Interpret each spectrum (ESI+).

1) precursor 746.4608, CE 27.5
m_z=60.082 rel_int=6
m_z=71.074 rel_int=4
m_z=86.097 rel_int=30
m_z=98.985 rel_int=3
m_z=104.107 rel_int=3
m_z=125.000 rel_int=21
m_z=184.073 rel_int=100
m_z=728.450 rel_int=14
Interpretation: A weak lead: PC 30:4;O3, C38H68NO11P, [M+H]+.
Peaks:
  m/z 728.450 C38H67NO10P+ (loss of H2O)
  m/z 184.073 C5H15NO4P+
  m/z 125.000 C2H6O4P+
  m/z 86.097 C5H12N+
  m/z 60.082 C3H10N+

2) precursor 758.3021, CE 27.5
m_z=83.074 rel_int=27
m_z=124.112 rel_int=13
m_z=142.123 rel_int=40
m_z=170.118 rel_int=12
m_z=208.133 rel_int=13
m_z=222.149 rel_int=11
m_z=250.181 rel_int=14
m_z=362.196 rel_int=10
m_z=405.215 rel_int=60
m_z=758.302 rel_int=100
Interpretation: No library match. No confident formula. Fragments with one fitting formula: 170.118 C9H16NO2+, 142.123 C8H16NO+, 124.112 C8H14N+.

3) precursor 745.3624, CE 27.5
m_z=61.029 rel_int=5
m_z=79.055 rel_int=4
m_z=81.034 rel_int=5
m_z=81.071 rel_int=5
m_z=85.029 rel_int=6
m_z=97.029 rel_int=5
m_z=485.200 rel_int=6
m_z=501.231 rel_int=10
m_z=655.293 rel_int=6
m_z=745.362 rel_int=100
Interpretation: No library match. No confident formula. Fragments with one fitting formula: 97.029 C5H5O2+, 85.029 C4H5O2+.

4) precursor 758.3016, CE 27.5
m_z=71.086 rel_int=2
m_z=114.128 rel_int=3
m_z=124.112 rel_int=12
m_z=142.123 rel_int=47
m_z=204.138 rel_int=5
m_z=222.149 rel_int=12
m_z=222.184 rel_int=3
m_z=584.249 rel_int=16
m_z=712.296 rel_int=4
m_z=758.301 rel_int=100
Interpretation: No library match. Candidate ion formulas, none certain: C38H48NO15+ 0.64. The first would be C38H47NO15 as [M+H]+. Assuming C38H48NO15+: assigned ions: 712.296 C37H46NO13+, 584.249 C31H38NO10+, 222.149 C13H20NO2+, 204.138 C13H18NO+, 142.123 C8H16NO+, 124.112 C8H14N+, 114.128 C7H16N+, 71.086 C5H11+.

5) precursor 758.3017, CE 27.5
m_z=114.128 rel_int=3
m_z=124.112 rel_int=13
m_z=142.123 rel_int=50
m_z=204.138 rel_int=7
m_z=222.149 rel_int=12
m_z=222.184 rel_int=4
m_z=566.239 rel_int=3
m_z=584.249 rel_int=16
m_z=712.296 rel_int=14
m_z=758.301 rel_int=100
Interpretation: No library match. Candidate ion formulas, none certain: C38H48NO15+ 0.88. The first would be C38H47NO15 as [M+H]+. Assuming C38H48NO15+: fragment formulas: 712.296 C37H46NO13+, 584.249 C31H38NO10+, 566.239 C31H36NO9+, 222.149 C13H20NO2+, 204.138 C13H18NO+, 142.123 C8H16NO+, 124.112 C8H14N+, 114.128 C7H16N+. Neutral losses: CH2O2 to 712.296.

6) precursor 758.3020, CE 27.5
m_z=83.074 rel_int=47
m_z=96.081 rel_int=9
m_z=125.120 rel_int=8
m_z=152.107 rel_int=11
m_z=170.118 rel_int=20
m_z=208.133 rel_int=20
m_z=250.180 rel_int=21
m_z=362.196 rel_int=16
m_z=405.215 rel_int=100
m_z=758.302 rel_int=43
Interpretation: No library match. No confident formula. Fragments with one fitting formula: 170.118 C9H16NO2+, 152.107 C9H14NO+, 96.081 C6H10N+.

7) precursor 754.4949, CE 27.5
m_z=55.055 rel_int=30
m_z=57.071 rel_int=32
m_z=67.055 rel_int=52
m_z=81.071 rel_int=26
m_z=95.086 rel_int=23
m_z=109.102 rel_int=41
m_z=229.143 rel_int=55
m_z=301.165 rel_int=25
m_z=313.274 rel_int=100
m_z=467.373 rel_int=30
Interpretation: C37H72NO14+; most likely C37H68O14 as [M+NH4]+. No structure assigned.
Peaks:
  m/z 467.373 C28H51O5+
  m/z 313.274 C19H37O3+
  m/z 301.165 C15H25O6+
  m/z 229.143 C12H21O4+
  m/z 109.102 C8H13+
  m/z 95.086 C7H11+
  m/z 81.071 C6H9+
  m/z 67.055 C5H7+
  m/z 57.071 C4H9+
  m/z 55.055 C4H7+

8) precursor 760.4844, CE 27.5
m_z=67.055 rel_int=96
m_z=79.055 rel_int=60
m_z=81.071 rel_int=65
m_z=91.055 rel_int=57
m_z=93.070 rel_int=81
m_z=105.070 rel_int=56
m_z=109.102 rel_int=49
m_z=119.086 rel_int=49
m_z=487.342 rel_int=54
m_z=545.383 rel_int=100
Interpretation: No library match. No confident formula. Fragments with one fitting formula: 119.086 C9H11+, 109.102 C8H13+, 105.070 C8H9+, 93.070 C7H9+, 91.055 C7H7+.

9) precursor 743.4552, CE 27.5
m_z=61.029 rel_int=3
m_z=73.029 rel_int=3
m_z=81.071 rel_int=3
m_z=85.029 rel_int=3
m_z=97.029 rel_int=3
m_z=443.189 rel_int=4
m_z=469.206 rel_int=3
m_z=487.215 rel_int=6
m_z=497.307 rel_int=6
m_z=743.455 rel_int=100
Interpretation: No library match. Candidate ion formulas, none certain: C37H68NaO13+ 0.15. Fragments with one fitting formula: 97.029 C5H5O2+, 85.029 C4H5O2+.

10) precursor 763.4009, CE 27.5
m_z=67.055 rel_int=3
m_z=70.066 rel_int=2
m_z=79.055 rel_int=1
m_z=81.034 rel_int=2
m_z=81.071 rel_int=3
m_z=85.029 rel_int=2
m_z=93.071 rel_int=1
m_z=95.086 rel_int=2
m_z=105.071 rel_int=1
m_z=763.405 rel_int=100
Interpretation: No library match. No confident formula. Fragments with one fitting formula: 95.086 C7H11+, 85.029 C4H5O2+.

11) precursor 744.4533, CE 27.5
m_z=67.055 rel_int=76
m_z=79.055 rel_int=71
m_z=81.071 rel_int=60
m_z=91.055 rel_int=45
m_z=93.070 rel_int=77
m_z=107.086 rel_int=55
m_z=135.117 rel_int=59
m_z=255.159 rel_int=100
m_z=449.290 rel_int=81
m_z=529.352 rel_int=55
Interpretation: Ion formula probably C38H66NO13+.
Peaks:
  m/z 449.290 C26H41O6+
  m/z 255.159 C14H23O4+
  m/z 135.117 C10H15+
  m/z 107.086 C8H11+
  m/z 93.070 C7H9+
  m/z 91.055 C7H7+
  m/z 81.071 C6H9+
  m/z 79.055 C6H7+
  m/z 67.055 C5H7+

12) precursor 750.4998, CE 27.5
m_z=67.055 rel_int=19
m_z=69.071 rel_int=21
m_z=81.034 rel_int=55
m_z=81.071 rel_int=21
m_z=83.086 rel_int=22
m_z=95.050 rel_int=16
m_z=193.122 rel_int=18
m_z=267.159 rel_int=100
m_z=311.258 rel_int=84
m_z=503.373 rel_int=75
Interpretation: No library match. No confident formula. Fragments with one fitting formula: 95.050 C6H7O+.

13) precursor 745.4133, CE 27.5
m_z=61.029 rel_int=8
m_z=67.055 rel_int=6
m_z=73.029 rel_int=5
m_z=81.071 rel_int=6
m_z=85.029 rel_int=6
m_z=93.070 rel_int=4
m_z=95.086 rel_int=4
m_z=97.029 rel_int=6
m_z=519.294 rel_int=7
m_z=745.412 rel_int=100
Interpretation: C39H62NaO12+; most likely C39H62O12 as [M+Na]+. No structure assigned.
Peaks:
  m/z 745.412 C39H62NaO12+ precursor
  m/z 97.029 C5H5O2+
  m/z 95.086 C7H11+
  m/z 93.070 C7H9+
  m/z 85.029 C4H5O2+
  m/z 81.071 C6H9+
  m/z 73.029 C3H5O2+
  m/z 67.055 C5H7+
  m/z 61.029 C2H5O2+

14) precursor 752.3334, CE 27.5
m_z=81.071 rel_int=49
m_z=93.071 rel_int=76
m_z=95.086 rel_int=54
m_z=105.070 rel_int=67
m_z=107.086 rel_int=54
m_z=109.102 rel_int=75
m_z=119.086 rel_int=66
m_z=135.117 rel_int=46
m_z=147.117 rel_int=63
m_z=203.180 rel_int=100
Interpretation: C33H54NO18+; most likely C33H50O18 as [M+NH4]+. No structure assigned. Likely class: Prenol lipids.
Peaks:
  m/z 203.180 C15H23+
  m/z 147.117 C11H15+
  m/z 135.117 C10H15+
  m/z 119.086 C9H11+
  m/z 109.102 C8H13+
  m/z 107.086 C8H11+
  m/z 105.070 C8H9+
  m/z 95.086 C7H11+
  m/z 93.071 C7H9+
  m/z 81.071 C6H9+

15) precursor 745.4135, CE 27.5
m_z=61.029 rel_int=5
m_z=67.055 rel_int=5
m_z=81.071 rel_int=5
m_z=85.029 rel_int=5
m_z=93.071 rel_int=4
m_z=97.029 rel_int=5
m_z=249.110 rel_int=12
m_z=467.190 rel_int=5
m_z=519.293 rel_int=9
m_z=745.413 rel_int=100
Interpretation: C39H62NaO12+; most likely C39H62O12 as [M+Na]+. No structure assigned.
Peaks:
  m/z 745.413 C39H62NaO12+ precursor
  m/z 519.293 C27H44NaO8+
  m/z 249.110 C12H18NaO4+
  m/z 97.029 C5H5O2+
  m/z 93.071 C7H9+
  m/z 85.029 C4H5O2+
  m/z 81.071 C6H9+
  m/z 67.055 C5H7+
  m/z 61.029 C2H5O2+

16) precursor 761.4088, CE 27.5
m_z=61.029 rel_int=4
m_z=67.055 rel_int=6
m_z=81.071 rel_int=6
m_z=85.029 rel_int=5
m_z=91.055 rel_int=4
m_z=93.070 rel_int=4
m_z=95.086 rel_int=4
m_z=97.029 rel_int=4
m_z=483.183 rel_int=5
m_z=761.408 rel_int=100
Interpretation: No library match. No confident formula. Fragments with one fitting formula: 97.029 C5H5O2+, 95.086 C7H11+, 93.070 C7H9+, 91.055 C7H7+.

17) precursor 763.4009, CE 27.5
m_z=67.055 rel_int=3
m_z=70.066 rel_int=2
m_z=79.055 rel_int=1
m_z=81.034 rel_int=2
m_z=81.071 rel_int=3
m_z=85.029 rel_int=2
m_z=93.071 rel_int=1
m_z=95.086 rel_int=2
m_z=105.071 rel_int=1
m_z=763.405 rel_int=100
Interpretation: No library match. No confident formula. Fragments with one fitting formula: 95.086 C7H11+, 85.029 C4H5O2+.

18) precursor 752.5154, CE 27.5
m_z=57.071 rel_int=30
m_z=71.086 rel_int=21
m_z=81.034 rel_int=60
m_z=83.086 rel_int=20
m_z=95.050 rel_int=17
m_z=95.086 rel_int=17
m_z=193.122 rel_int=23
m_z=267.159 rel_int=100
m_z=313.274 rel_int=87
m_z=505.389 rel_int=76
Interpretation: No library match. No confident formula. Fragments with one fitting formula: 95.086 C7H11+, 95.050 C6H7O+.

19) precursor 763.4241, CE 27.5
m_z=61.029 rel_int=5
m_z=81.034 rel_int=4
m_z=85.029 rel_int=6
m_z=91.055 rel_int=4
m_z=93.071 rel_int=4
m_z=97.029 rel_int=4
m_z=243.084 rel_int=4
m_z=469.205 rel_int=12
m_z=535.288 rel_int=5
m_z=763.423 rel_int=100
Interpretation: Ion formula probably C39H64NaO13+.
Peaks:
  m/z 763.423 C39H64NaO13+ precursor
  m/z 535.288 C27H44NaO9+
  m/z 469.205 C21H34NaO10+
  m/z 243.084 C9H16NaO6+
  m/z 97.029 C5H5O2+
  m/z 93.071 C7H9+
  m/z 91.055 C7H7+
  m/z 85.029 C4H5O2+
  m/z 81.034 C5H5O+
  m/z 61.029 C2H5O2+

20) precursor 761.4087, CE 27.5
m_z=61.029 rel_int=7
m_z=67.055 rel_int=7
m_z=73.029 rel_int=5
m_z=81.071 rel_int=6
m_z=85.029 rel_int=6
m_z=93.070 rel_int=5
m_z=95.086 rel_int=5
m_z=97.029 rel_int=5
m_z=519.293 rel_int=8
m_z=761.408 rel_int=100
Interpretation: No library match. No confident formula. Fragments with one fitting formula: 97.029 C5H5O2+, 95.086 C7H11+, 93.070 C7H9+.

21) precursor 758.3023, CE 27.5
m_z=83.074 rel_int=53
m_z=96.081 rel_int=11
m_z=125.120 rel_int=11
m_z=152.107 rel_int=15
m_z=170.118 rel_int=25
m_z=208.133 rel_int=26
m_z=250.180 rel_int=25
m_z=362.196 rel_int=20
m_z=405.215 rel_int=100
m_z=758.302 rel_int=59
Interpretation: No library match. No confident formula. Fragments with one fitting formula: 170.118 C9H16NO2+, 152.107 C9H14NO+, 96.081 C6H10N+.

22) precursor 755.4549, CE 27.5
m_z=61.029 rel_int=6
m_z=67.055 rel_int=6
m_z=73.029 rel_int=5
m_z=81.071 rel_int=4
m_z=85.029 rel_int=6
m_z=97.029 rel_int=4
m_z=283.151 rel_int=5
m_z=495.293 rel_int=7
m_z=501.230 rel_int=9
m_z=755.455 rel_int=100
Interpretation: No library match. No confident formula. Fragments with one fitting formula: 97.029 C5H5O2+, 85.029 C4H5O2+.

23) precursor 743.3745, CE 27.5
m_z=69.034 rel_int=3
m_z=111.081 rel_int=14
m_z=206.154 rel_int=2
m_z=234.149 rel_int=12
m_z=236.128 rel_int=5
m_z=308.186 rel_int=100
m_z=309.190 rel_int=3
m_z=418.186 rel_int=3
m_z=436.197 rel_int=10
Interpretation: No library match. Candidate ion formulas, none certain: C39H55N2O12+ 0.15. Fragments with one fitting formula: 111.081 C7H11O+.

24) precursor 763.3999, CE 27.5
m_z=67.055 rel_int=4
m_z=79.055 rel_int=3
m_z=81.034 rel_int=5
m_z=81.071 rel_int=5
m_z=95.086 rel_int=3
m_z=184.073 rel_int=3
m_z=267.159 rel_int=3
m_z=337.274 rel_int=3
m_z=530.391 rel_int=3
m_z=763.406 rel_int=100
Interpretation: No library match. No confident formula. Fragments with one fitting formula: 95.086 C7H11+.

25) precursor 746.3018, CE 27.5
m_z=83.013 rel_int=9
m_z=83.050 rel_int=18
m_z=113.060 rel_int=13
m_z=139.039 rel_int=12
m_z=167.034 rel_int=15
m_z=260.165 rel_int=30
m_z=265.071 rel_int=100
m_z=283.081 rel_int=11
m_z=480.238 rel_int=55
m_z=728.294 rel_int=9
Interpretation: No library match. Candidate ion formulas, none certain: C37H48NO15+ 0.79. Assuming C37H48NO15+: assigned ions: 728.294 C37H46NO14+, 480.238 C28H34NO6+, 283.081 C13H15O7+, 265.071 C13H13O6+, 260.165 C16H22NO2+, 167.034 C8H7O4+, 139.039 C7H7O3+, 113.060 C6H9O2+, 83.050 C5H7O+, 83.013 C4H3O2+.

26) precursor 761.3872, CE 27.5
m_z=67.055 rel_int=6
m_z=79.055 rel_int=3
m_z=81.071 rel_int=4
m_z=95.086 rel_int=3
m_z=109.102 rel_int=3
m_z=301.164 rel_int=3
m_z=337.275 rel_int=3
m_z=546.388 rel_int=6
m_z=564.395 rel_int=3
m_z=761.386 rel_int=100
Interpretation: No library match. No confident formula. Fragments with one fitting formula: 109.102 C8H13+, 95.086 C7H11+, 79.055 C6H7+.

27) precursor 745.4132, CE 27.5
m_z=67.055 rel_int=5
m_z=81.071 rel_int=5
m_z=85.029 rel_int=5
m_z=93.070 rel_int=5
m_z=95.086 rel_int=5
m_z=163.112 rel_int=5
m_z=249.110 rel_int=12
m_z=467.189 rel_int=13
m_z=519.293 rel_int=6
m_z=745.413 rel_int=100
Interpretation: C39H62NaO12+; most likely C39H62O12 as [M+Na]+. No structure assigned.
Peaks:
  m/z 745.413 C39H62NaO12+ precursor
  m/z 519.293 C27H44NaO8+
  m/z 467.189 C21H32NaO10+
  m/z 249.110 C12H18NaO4+
  m/z 163.112 C11H15O+
  m/z 95.086 C7H11+
  m/z 93.070 C7H9+
  m/z 85.029 C4H5O2+
  m/z 81.071 C6H9+
  m/z 67.055 C5H7+

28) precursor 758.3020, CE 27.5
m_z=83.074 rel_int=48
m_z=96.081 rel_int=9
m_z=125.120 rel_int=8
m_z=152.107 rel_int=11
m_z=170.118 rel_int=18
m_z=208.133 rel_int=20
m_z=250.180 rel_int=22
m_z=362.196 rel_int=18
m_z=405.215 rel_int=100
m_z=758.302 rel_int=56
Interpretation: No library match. No confident formula. Fragments with one fitting formula: 170.118 C9H16NO2+, 152.107 C9H14NO+, 96.081 C6H10N+.

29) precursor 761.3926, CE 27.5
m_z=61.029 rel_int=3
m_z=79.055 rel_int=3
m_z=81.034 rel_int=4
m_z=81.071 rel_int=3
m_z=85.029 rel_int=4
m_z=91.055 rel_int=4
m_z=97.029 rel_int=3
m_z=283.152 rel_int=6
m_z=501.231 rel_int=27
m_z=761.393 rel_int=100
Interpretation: C35H62NaO16+; most likely C35H62O16 as [M+Na]+. No structure assigned.
Peaks:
  m/z 761.393 C35H62NaO16+ precursor
  m/z 501.231 C22H38NaO11+
  m/z 283.152 C13H24NaO5+
  m/z 97.029 C5H5O2+
  m/z 91.055 C7H7+
  m/z 85.029 C4H5O2+
  m/z 81.071 C6H9+
  m/z 81.034 C5H5O+
  m/z 79.055 C6H7+
  m/z 61.029 C2H5O2+

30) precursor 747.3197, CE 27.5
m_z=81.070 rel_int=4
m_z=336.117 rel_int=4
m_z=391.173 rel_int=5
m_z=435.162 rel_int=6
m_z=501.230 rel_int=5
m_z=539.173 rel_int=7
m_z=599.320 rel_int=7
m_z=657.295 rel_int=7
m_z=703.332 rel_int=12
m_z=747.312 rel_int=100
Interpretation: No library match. No confident formula. Fragments with one fitting formula: 81.070 C6H9+.

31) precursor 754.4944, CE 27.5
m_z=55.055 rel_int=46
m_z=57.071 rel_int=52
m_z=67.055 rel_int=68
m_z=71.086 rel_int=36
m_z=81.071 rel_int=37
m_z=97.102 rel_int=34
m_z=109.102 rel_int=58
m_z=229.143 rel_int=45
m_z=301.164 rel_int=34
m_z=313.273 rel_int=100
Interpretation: C37H72NO14+; most likely C37H68O14 as [M+NH4]+. No structure assigned.
Peaks:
  m/z 313.273 C19H37O3+
  m/z 301.164 C15H25O6+
  m/z 229.143 C12H21O4+
  m/z 109.102 C8H13+
  m/z 97.102 C7H13+
  m/z 81.071 C6H9+
  m/z 71.086 C5H11+
  m/z 67.055 C5H7+
  m/z 57.071 C4H9+
  m/z 55.055 C4H7+

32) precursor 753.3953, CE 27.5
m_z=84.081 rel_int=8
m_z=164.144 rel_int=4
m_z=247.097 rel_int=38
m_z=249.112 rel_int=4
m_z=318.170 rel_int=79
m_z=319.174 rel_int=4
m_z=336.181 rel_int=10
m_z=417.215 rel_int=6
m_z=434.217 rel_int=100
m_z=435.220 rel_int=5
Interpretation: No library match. Candidate ion formulas, none certain: C41H57N2O11+ 0.24. Fragments with one fitting formula: 84.081 C5H10N+.

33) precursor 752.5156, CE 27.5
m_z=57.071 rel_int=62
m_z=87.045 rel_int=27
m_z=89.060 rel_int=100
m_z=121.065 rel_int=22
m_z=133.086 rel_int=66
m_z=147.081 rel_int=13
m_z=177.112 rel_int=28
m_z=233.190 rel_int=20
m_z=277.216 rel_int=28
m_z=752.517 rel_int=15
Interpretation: [M+NH4]+ of C38H70O13, probably CC(C)(C)CC(C)(C)c1ccc(OCCOCCOCCOCCOCCOCCOCCOCCOCCOCCOCCOCCO)cc1. Likely class: Benzene and substituted derivatives.
Peaks:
  m/z 752.517 C38H74NO13+ precursor
  m/z 277.216 C18H29O2+ (*CCOCCOc1ccc(C(C)(C)CC(C)(C)C)cc1)
  m/z 233.190 C16H25O+ (*CCOc1ccc(C(C)(C)CC(C)(C)C)cc1)
  m/z 177.112 C8H17O4+ (*CCOCCOCCOCCO)
  m/z 147.081 C10H11O+
  m/z 133.086 C6H13O3+ (*CCOCCOCCO)
  m/z 121.065 C8H9O+
  m/z 89.060 C4H9O2+ (*CCOCCO)
  m/z 87.045 C4H7O2+
  m/z 57.071 C4H9+ (*C(C)(C)C)
Candidates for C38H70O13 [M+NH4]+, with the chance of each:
  CC(C)(C)CC(C)(C)c1ccc(OCCOCCOCCOCCOCCOCCOCCOCCOCCOCCOCCOCCO)cc1, p=0.73
  CCCCCCCCc1ccc(OCCOCCOCCOCCOCCOCCOCCOCCOCCOCCOCCOCCO)cc1, p=0.04
  other, p=0.23

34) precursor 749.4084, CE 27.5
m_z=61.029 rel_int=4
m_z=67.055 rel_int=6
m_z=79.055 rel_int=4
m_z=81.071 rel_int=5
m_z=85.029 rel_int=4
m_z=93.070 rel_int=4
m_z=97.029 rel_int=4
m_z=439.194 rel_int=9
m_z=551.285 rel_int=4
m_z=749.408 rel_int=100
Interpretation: Ion formula probably C38H62NaO13+.
Peaks:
  m/z 749.408 C38H62NaO13+ precursor
  m/z 551.285 C29H43O10+
  m/z 439.194 C20H32NaO9+
  m/z 97.029 C5H5O2+
  m/z 93.070 C7H9+
  m/z 85.029 C4H5O2+
  m/z 81.071 C6H9+
  m/z 79.055 C6H7+
  m/z 67.055 C5H7+
  m/z 61.029 C2H5O2+

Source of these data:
Species named by the depositors: Stemona japonica
Instrument: Q Exactive
Project: Reference metabolome of Stemona japonica, several tissues, redundant spectra removed
